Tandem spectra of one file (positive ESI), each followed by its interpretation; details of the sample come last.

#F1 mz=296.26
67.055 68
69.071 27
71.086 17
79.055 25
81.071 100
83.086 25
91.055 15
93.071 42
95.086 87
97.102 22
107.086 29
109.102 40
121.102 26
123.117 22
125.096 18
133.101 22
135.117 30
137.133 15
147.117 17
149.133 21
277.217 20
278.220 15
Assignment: By mass alone: 137.133 C10H17+, 125.096 C8H13O+, 123.117 C9H15+, 121.102 C9H13+, 109.102 C8H13+, 107.086 C8H11+, 97.102 C7H13+, 95.086 C7H11+, 93.071 C7H9+, 91.055 C7H7+, 83.086 C6H11+, 81.071 C6H9+, 79.055 C6H7+, 71.086 C5H11+, 69.071 C5H9+, 67.055 C5H7+. No formula scored well. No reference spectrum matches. Observed at 2489 s.

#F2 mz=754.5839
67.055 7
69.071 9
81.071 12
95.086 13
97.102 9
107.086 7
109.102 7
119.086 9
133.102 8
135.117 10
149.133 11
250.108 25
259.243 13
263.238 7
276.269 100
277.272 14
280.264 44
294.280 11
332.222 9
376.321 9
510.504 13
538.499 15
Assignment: By mass alone: 133.102 C10H13+, 119.086 C9H11+, 109.102 C8H13+, 107.086 C8H11+, 97.102 C7H13+, 95.086 C7H11+, 81.071 C6H9+, 69.071 C5H9+, 67.055 C5H7+. No formula scored well. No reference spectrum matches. Observed at 2489 s.

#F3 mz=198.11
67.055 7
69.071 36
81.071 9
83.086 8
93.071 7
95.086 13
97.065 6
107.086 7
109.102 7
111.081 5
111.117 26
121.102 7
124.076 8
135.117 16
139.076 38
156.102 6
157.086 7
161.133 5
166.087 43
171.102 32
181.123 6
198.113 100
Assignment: By mass alone: 124.076 C7H10NO+, 83.086 C6H11+, 69.071 C5H9+. No formula scored well. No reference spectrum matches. Observed at 2490 s.

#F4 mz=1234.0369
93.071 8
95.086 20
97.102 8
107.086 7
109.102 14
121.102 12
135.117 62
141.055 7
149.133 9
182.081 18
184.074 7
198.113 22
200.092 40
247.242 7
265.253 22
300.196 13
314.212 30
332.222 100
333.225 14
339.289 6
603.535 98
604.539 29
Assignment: By mass alone: 121.102 C9H13+, 109.102 C8H13+, 107.086 C8H11+, 97.102 C7H13+, 95.086 C7H11+, 93.071 C7H9+. No formula scored well. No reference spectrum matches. Observed at 2490 s.

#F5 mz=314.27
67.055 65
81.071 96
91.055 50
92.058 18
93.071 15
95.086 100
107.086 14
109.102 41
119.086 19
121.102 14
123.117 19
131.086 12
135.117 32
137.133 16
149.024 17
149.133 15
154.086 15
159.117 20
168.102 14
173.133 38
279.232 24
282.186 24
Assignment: By mass alone: 137.133 C10H17+, 123.117 C9H15+, 109.102 C8H13+, 107.086 C8H11+, 95.086 C7H11+, 93.071 C7H9+, 91.055 C7H7+, 81.071 C6H9+, 67.055 C5H7+. No formula scored well. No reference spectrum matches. Observed at 2491 s.

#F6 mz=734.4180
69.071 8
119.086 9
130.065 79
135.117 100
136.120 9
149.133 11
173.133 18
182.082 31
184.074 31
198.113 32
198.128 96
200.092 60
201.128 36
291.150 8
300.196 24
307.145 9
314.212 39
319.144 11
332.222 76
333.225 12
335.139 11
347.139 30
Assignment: By mass alone: 173.133 C13H17+, 130.065 C9H8N+, 119.086 C9H11+, 69.071 C5H9+. No formula scored well. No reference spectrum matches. Observed at 2491 s.

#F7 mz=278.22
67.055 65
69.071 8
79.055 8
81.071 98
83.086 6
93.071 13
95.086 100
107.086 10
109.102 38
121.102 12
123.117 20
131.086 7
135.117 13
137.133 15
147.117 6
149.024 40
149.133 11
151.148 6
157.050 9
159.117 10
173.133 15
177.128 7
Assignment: By mass alone: 151.148 C11H19+, 137.133 C10H17+, 123.117 C9H15+, 109.102 C8H13+, 95.086 C7H11+, 83.086 C6H11+, 81.071 C6H9+, 69.071 C5H9+, 67.055 C5H7+. No formula scored well. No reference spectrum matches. Observed at 2491 s.

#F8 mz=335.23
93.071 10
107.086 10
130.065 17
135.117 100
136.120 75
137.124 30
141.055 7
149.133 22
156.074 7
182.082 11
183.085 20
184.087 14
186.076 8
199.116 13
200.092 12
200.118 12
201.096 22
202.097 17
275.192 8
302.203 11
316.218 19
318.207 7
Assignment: By mass alone: 130.065 C9H8N+, 107.086 C8H11+, 93.071 C7H9+. No formula scored well. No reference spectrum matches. Observed at 2492 s.

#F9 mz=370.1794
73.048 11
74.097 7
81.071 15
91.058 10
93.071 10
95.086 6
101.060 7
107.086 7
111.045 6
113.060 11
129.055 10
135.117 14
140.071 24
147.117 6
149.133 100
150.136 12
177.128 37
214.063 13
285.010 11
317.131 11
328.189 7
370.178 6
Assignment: By mass alone: 147.117 C11H15+, 129.055 C6H9O3+, 113.060 C6H9O2+, 111.045 C6H7O2+, 107.086 C8H11+, 101.060 C5H9O2+, 95.086 C7H11+, 93.071 C7H9+, 81.071 C6H9+, 74.097 C4H12N+. No formula scored well. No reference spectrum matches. Observed at 2493 s.

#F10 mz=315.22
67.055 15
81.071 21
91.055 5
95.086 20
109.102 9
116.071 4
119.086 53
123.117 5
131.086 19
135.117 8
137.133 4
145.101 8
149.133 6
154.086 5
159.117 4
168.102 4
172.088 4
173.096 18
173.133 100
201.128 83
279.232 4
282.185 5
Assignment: By mass alone: 109.102 C8H13+, 95.086 C7H11+, 91.055 C7H7+, 81.071 C6H9+, 67.055 C5H7+. No formula scored well. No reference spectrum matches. Observed at 2493 s.

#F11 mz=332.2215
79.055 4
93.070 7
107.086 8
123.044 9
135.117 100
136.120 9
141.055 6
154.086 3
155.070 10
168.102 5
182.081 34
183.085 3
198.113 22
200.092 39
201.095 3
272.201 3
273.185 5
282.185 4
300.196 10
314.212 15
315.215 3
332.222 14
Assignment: By mass alone: 123.044 C7H7O2+, 107.086 C8H11+, 93.070 C7H9+. No formula scored well. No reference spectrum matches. Observed at 2493 s.

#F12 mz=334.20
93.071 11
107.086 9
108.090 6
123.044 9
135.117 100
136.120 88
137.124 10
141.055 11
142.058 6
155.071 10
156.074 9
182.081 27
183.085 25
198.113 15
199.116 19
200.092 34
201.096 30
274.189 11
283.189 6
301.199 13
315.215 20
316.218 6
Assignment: By mass alone: 107.086 C8H11+, 93.071 C7H9+. No formula scored well. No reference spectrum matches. Observed at 2493 s.

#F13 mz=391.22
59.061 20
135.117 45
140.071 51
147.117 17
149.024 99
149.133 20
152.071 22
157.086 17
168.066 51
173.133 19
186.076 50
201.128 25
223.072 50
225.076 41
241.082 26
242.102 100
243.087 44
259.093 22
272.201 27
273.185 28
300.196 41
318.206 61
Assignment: By mass alone: 173.133 C13H17+, 147.117 C11H15+, 59.061 C2H7N2+. No formula scored well. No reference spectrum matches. Observed at 2494 s.

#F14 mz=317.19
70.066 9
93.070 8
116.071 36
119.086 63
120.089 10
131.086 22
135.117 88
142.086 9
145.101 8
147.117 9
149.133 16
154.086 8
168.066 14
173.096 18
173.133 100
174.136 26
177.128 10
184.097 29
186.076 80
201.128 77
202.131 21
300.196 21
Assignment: By mass alone: 173.133 C13H17+, 147.117 C11H15+, 145.101 C11H13+, 131.086 C10H11+, 119.086 C9H11+, 116.071 C5H10NO2+, 93.070 C7H9+, 70.066 C4H8N+. No formula scored well. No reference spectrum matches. Observed at 2495 s.

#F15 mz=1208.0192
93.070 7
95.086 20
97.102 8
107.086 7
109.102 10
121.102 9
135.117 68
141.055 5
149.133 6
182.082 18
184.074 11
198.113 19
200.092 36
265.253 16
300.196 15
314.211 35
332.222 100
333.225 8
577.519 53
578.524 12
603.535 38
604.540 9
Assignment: By mass alone: 121.102 C9H13+, 109.102 C8H13+, 107.086 C8H11+, 97.102 C7H13+, 95.086 C7H11+, 93.070 C7H9+. No formula scored well. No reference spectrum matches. Observed at 2495 s.

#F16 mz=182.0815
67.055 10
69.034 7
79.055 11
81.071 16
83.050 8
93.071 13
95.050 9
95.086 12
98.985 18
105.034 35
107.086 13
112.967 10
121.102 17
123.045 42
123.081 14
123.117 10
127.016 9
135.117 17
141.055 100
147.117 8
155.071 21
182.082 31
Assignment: By mass alone: 123.081 C8H11O+, 123.045 C7H7O2+, 107.086 C8H11+, 95.086 C7H11+, 95.050 C6H7O+, 93.071 C7H9+, 83.050 C5H7O+, 81.071 C6H9+, 79.055 C6H7+, 69.034 C4H5O+, 67.055 C5H7+. No formula scored well. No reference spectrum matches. Observed at 2495 s.

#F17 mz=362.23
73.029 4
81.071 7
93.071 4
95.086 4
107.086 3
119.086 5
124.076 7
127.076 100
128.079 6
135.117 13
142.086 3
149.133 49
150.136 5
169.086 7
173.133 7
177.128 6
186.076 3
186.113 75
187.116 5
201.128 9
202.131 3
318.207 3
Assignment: By mass alone: 127.076 C7H11O2+, 124.076 C7H10NO+, 119.086 C9H11+, 81.071 C6H9+. No formula scored well. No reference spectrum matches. Observed at 2496 s.

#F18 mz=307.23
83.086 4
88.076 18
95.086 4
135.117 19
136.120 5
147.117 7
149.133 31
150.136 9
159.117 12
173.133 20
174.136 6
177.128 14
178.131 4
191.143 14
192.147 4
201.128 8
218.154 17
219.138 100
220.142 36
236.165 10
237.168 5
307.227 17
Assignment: By mass alone: 88.076 C4H10NO+. No formula scored well. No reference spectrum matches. Observed at 2496 s.

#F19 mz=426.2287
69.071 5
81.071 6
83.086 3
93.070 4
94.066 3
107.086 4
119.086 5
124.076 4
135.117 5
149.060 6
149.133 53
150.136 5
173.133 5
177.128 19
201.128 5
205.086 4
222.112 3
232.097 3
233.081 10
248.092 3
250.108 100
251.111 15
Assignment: By mass alone: 173.133 C13H17+, 119.086 C9H11+, 81.071 C6H9+. No formula scored well. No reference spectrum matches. Observed at 2497 s.

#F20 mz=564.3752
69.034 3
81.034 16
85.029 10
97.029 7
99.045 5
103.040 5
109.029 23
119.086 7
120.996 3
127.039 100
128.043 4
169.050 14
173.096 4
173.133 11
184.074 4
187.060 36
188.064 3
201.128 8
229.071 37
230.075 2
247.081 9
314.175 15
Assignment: By mass alone: 173.133 C13H17+, 127.039 C6H7O3+, 119.086 C9H11+, 109.029 C6H5O2+, 99.045 C5H7O2+, 97.029 C5H5O2+, 85.029 C4H5O2+, 81.034 C5H5O+. No formula scored well. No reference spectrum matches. Observed at 2497 s.

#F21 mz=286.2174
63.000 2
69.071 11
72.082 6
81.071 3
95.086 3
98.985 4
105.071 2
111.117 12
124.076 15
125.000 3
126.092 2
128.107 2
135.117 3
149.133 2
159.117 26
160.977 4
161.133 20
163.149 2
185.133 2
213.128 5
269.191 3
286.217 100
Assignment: By mass alone: 163.149 C12H19+, 161.133 C12H17+, 159.117 C12H15+, 128.107 C7H14NO+, 126.092 C7H12NO+, 124.076 C7H10NO+, 111.117 C8H15+, 105.071 C8H9+, 95.086 C7H11+, 81.071 C6H9+, 72.082 C4H10N+, 69.071 C5H9+. No formula scored well. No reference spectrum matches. Observed at 2499 s.

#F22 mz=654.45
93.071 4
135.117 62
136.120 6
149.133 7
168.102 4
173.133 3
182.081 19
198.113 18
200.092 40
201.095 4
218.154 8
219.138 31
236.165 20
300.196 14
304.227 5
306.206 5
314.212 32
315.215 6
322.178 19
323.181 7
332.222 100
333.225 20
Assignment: No formula scored well. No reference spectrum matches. Observed at 2499 s.

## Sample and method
Organism: Aspergillus aculeatus
Acquired on: Q Exactive
Project: FAC-MS A terreus
